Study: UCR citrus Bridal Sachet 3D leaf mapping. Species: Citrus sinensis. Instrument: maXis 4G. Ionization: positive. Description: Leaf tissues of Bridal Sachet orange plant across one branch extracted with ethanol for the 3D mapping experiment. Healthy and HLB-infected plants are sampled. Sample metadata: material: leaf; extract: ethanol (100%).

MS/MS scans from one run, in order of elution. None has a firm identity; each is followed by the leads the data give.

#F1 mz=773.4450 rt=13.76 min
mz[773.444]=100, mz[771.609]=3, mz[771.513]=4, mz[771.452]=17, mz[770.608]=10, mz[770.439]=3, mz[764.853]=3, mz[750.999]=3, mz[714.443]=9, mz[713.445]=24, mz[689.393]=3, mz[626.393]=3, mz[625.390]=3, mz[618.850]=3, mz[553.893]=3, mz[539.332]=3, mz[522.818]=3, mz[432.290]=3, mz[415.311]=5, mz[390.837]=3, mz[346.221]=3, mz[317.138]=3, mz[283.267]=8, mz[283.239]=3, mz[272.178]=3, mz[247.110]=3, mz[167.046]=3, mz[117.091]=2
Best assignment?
Best ion formula, uncertain: C41H66NaO12+. A better scan would help confirm this.

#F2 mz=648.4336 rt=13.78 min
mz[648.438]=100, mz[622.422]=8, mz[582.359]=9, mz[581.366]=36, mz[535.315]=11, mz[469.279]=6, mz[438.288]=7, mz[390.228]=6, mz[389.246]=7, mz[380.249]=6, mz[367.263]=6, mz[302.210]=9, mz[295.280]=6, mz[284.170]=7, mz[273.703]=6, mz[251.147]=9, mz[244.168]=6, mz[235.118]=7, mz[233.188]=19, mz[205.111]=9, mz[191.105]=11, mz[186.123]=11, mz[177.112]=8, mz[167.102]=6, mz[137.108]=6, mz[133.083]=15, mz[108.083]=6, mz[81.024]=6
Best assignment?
Small ions: 137.108 C8H13N2+.

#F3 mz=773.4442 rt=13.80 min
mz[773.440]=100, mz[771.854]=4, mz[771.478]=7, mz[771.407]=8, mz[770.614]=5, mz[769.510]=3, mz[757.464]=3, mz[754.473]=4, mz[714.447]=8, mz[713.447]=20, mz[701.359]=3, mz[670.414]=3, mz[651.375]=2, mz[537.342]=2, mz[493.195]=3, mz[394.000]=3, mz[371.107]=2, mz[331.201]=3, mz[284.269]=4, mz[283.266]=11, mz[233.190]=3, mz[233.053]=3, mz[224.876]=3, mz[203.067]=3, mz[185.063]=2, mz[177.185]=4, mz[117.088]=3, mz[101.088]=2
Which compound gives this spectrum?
Best ion formula, uncertain: C41H66NaO12+. A better scan would help confirm this.

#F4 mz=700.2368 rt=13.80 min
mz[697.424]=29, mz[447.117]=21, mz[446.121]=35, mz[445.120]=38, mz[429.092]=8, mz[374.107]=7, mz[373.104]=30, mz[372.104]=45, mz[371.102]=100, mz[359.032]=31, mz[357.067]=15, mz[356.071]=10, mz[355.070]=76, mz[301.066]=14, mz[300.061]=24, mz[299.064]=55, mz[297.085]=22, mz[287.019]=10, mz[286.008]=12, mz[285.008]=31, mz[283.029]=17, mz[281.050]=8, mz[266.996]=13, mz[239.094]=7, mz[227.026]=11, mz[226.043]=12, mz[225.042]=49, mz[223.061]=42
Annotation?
Reads as siloxane background ion. A better scan would help confirm this.

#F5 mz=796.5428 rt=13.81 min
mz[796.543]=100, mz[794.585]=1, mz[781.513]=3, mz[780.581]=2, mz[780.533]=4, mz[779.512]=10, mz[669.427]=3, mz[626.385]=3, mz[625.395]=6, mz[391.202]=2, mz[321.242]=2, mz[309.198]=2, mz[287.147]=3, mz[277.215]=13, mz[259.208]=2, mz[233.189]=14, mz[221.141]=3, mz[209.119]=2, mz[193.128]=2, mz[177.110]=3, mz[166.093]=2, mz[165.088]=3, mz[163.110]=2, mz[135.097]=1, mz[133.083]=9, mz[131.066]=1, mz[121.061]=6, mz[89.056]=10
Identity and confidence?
Ion formula C40H78NO14+; adduct and structure open. A better scan would help confirm this.
Peak formulas, by exact mass: 163.110 = C11H15O+ | 177.110 = C8H17O4+ | 233.189 = C16H25O+ | 277.215 = C18H29O2+ | 287.147 = C14H23O6+ | 321.242 = C20H33O3+ | 391.202 = C29H27O+ | 779.512 = C40H75O14+ | 796.543 = C40H78NO14+ (precursor)

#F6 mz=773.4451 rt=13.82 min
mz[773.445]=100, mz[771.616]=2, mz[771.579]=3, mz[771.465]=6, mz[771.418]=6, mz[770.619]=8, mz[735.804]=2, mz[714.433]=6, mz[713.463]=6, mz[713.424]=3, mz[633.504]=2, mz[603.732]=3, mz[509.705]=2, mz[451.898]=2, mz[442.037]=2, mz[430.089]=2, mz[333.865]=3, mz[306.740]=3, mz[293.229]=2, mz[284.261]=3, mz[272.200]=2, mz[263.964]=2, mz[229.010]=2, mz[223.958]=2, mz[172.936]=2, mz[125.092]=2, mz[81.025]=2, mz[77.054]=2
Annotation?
Ion formula C38H70KO13+; adduct and structure open. This ion alone may not settle the call.

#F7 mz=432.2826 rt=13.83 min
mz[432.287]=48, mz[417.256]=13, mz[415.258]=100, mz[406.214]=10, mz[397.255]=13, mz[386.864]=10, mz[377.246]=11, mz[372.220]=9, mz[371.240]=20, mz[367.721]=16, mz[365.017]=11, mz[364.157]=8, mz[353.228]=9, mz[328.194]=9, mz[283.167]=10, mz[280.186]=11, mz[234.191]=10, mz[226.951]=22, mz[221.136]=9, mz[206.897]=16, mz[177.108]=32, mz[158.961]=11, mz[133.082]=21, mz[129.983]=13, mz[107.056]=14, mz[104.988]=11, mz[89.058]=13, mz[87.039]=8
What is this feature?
Best ion formula, uncertain: C18H42NO10+. A better scan would help confirm this. Much of the strong signal is not assigned to this ion.

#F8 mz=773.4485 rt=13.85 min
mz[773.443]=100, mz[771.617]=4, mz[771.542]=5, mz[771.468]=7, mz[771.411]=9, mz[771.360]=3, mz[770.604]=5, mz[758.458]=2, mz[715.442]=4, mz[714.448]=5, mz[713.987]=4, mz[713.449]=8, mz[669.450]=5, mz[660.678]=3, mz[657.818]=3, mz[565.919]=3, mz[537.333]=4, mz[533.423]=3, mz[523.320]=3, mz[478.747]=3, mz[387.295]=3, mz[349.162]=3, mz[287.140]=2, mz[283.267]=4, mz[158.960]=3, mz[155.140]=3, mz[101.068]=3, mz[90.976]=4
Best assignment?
Best ion formula, uncertain: C41H66NaO12+. A better scan would help confirm this.
